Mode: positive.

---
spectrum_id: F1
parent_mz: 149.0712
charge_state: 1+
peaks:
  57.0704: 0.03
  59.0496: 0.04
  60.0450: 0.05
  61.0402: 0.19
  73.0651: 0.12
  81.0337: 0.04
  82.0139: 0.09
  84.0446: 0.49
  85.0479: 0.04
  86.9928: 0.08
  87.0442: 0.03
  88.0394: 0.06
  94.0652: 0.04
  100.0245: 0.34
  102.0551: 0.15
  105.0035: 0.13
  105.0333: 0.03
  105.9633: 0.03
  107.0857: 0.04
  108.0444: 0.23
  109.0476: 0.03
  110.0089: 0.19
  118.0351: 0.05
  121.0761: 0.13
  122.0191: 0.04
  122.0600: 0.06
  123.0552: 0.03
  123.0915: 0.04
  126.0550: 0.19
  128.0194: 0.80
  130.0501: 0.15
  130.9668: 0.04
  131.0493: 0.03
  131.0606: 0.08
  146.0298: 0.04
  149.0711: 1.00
The ion is C8H9N2O+. This scan alone may not settle the call. RT = 1.4 min

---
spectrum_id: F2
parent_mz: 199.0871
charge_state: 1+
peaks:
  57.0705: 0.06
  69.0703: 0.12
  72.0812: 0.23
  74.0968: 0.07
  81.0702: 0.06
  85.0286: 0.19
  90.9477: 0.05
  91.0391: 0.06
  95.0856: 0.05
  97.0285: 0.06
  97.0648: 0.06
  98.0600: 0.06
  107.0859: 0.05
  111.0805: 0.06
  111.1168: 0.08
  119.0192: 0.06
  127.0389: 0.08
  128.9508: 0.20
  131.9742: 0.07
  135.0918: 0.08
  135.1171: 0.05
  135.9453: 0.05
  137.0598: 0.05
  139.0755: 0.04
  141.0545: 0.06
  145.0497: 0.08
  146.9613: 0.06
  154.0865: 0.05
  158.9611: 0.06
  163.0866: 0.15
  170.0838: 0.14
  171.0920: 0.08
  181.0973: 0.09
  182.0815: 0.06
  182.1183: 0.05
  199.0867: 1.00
Mass differences fit CO to 171.0920. Low-mass fragments fit 171.0920 C11H11N2+, 135.1171 C10H15+, 135.0918 C8H11N2+, 111.1168 C8H15+, 111.0805 C7H11O+, 107.0859 C8H11+, 97.0648 C6H9O+, 95.0856 C7H11+, 81.0702 C6H9+, 69.0703 C5H9+. No formula scored well. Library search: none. RT = 1.5 min

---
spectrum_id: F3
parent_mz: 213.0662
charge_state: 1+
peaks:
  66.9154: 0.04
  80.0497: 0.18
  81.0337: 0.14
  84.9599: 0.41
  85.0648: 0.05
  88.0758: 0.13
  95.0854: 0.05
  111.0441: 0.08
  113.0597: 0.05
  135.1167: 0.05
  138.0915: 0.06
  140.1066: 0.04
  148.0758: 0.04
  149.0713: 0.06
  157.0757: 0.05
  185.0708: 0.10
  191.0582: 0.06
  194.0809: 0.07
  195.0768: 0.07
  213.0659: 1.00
The ion is C12H9N2O2+. This scan alone may not settle the call. RT = 1.5 min

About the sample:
Organism or sample type: Homo sapiens
MS platform: Q Exactive
Material: human milk
Keywords: Human milk, Breastmilk
